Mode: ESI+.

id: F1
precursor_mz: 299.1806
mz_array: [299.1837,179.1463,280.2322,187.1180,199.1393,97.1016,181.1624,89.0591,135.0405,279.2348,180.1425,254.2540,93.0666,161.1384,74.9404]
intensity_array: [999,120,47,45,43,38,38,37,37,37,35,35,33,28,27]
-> Best ion formula, uncertain: C14H28NaO5+. This ion alone may not settle the call. Elutes at 288 s.

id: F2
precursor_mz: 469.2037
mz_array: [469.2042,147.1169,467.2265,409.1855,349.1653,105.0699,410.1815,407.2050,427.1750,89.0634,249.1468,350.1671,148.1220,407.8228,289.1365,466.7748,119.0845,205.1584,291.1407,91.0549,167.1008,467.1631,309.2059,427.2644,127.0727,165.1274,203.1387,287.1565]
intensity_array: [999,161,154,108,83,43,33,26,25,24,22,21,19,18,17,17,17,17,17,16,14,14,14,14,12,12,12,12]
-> Best ion formula, uncertain: C21H34NaO10+. Elutes at 290 s.
Assigned peaks: 469.2042 = C21H34NaO10+ precursor | 409.1855 = C21H29O8+ (H5NaO2 lost) | 407.2050 = C20H32NaO7+ (CH2O3 lost) | 349.1653 = C19H25O6+ (C2H9NaO4 lost) | 309.2059 = C18H29O4+ (C3H5NaO6 lost) | 291.1407 = C11H24NaO7+ (C10H10O3 lost) | 205.1584 = C14H21O+ | 165.1274 = C11H17O+ | 147.1169 = C11H15+ | 127.0727 = C5H12NaO2+ | 119.0845 = C9H11+ | 105.0699 = C8H9+ | 91.0549 = C7H7+

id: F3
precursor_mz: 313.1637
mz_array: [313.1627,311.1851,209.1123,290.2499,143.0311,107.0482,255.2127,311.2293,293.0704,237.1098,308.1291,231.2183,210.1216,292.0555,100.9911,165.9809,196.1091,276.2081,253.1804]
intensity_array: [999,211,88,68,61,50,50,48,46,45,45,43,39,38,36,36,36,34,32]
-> Best ion formula, uncertain: C14H26NaO6+. A better scan would help confirm this. Elutes at 290 s.

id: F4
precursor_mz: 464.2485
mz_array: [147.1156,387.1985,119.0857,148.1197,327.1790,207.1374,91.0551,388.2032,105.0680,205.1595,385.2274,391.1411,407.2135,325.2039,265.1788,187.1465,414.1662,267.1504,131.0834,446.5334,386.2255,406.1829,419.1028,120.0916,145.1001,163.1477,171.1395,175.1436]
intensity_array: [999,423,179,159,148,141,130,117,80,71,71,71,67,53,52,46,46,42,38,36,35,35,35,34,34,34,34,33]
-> Best ion formula, uncertain: C21H38NO10+. Elutes at 291 s.
Assigned peaks: 387.1985 = C19H31O8+ (C2H7NO2 lost) | 327.1790 = C17H27O6+ (C4H11NO4 lost) | 265.1788 = C16H25O3+ (C5H13NO7 lost) | 207.1374 = C13H19O2+ | 205.1595 = C14H21O+ | 147.1156 = C11H15+ | 119.0857 = C9H11+ | 91.0551 = C7H7+

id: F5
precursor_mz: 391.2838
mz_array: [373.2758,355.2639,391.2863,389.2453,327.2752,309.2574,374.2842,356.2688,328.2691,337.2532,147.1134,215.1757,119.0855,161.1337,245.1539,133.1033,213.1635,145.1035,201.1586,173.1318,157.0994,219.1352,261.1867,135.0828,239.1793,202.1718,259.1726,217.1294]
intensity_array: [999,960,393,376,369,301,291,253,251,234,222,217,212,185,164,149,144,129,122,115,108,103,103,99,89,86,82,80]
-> The ion is C24H39O4+. A better scan would help confirm this. Elutes at 293 s.

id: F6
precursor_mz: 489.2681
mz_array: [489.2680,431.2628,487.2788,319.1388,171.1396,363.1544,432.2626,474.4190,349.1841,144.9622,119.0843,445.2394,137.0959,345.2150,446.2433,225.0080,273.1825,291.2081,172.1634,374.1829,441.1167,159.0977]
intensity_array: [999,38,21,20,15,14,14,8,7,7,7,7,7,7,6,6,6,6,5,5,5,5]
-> Best ion formula, uncertain: C22H42NaO10+. A better scan would help confirm this. Elutes at 296 s.

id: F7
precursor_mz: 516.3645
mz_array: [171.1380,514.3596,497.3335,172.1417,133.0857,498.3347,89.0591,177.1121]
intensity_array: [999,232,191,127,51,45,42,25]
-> Fragments with one fitting formula: 171.1380 C10H19O2+. Tentative formulas, best first: C26H50N3O7+ (score 0.22, explains 55%). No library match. Elutes at 296 s.

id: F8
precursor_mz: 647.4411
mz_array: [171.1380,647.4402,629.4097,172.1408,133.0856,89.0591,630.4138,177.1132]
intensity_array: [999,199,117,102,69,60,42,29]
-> Fragments with one fitting formula: 171.1380 C10H19O2+, 89.0591 C4H9O2+. Tentative formulas, best first: C40H59N2O5+ (score 0.33, explains 79%). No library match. Elutes at 299 s.

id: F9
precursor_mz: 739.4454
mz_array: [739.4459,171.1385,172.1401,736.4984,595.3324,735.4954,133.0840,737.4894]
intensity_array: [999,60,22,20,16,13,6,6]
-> Best ion formula, uncertain: C34H68NaO15+. Elutes at 300 s.
Assigned peaks: 739.4459 = C34H68NaO15+ precursor | 595.3324 = C26H52NaO13+ (C8H16O2 lost) | 171.1385 = C10H19O2+
Candidates for C34H68O15 [M+Na]+, with the chance of each: CCCCCCCC(=O)OCCOCCOCCOCCOCCOCCOCCOCCOCCOCCOCCOCCOCCO: 47% | CCCCC(CC)C(=O)OCCOCCOCCOCCOCCOCCOCCOCCOCCOCCOCCOCCOCCO: 6% | something else: 47%

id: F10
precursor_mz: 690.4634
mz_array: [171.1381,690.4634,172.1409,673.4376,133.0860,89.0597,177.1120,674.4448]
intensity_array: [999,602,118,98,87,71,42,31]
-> Likely CCCCCCCC(=O)OCCOCCOCCOCCOCCOCCOCCOCCOCCOCCOCCOCCO (C32H64O14, [M+NH4]+). Likely class: Fatty Acyls. Elutes at 301 s.
Assigned peaks: 690.4634 = C32H68NO14+ precursor | 673.4376 = C32H65O14+ (NH3 lost) | 171.1381 = C10H19O2+ from *CCOC(=O)CCCCCCC | 89.0597 = C4H9O2+ from *CCOCCO
Candidates for C32H64O14 [M+NH4]+, with the chance of each: CCCCCCCC(=O)OCCOCCOCCOCCOCCOCCOCCOCCOCCOCCOCCOCCO: 78% | something else: 22%

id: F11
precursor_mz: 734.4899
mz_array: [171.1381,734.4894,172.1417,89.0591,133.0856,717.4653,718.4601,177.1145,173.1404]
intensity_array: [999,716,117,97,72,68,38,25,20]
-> Likely CCCCCCCC(=O)OCCOCCOCCOCCOCCOCCOCCOCCOCCOCCOCCOCCOCCO (C34H68O15, [M+NH4]+). Likely class: Fatty Acyls. Elutes at 301 s.
Assigned peaks: 734.4894 = C34H72NO15+ precursor | 717.4653 = C34H69O15+ (NH3 lost) | 171.1381 = C10H19O2+ from *CCOC(=O)CCCCCCC | 89.0591 = C4H9O2+ from *CCOCCO
Candidates for C34H68O15 [M+NH4]+, with the chance of each: CCCCCCCC(=O)OCCOCCOCCOCCOCCOCCOCCOCCOCCOCCOCCOCCOCCO: 74% | CCCCC(CC)C(=O)OCCOCCOCCOCCOCCOCCOCCOCCOCCOCCOCCOCCOCCO: 4% | something else: 22%

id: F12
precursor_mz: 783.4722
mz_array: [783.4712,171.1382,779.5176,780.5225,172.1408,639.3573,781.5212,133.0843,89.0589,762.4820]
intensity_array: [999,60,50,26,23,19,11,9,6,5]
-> [M+Na]+ of C36H72O16; best candidate, uncertain: CCCCCCCC(=O)OCCOCCOCCOCCOCCOCCOCCOCCOCCOCCOCCOCCOCCOCCO. Elutes at 301 s.

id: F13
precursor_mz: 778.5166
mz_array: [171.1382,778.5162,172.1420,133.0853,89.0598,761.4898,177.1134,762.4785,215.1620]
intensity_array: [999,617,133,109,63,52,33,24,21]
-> Likely CCCCCCCC(=O)OCCOCCOCCOCCOCCOCCOCCOCCOCCOCCOCCOCCOCCOCCO (C36H72O16, [M+NH4]+). Likely class: Fatty Acyls. Elutes at 302 s.
Assigned peaks: 778.5162 = C36H76NO16+ precursor | 761.4898 = C36H73O16+ (NH3 lost) | 171.1382 = C10H19O2+ from *CCOC(=O)CCCCCCC | 89.0598 = C4H9O2+ from *CCOCCO
Candidates for C36H72O16 [M+NH4]+, with the chance of each: CCCCCCCC(=O)OCCOCCOCCOCCOCCOCCOCCOCCOCCOCCOCCOCCOCCOCCO: 72% | CCCCC(CC)C(=O)OCCOCCOCCOCCOCCOCCOCCOCCOCCOCCOCCOCCOCCOCCO: 4% | something else: 24%

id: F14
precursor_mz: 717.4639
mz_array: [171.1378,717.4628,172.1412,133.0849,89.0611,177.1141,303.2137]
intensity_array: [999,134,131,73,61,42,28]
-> Best ion formula, uncertain: C34H69O15+. A better scan would help confirm this. Elutes at 302 s.
Assigned peaks: 717.4628 = C34H69O15+ precursor | 171.1378 = C10H19O2+
Candidates for C34H68O15 [M+H]+, with the chance of each: CCCCCCCC(=O)OCCOCCOCCOCCOCCOCCOCCOCCOCCOCCOCCOCCOCCO: 9% | CCCCC(CC)C(=O)OCCOCCOCCOCCOCCOCCOCCOCCOCCOCCOCCOCCOCCO: 8% | something else: 83%

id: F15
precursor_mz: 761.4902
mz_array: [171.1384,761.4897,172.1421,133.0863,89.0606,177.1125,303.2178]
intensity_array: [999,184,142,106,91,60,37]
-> [M+H]+ of C36H72O16; best candidate, uncertain: CCCCCCCC(=O)OCCOCCOCCOCCOCCOCCOCCOCCOCCOCCOCCOCCOCCOCCO. Likely class: Fatty Acyls. Elutes at 302 s.
Assigned peaks: 761.4897 = C36H73O16+ precursor | 171.1384 = C10H19O2+
Candidates for C36H72O16 [M+H]+, with the chance of each: CCCCCCCC(=O)OCCOCCOCCOCCOCCOCCOCCOCCOCCOCCOCCOCCOCCOCCO: 70% | CCCCC(CC)C(=O)OCCOCCOCCOCCOCCOCCOCCOCCOCCOCCOCCOCCOCCOCCO: 6% | something else: 24%

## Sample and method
Organism or sample type: Homo sapiens
Instrument: maXis
Study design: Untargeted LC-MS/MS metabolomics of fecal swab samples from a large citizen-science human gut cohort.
Material: feces
Extract: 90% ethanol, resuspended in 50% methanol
Clinical group: healthy
Title: AmericanGut3K dataset
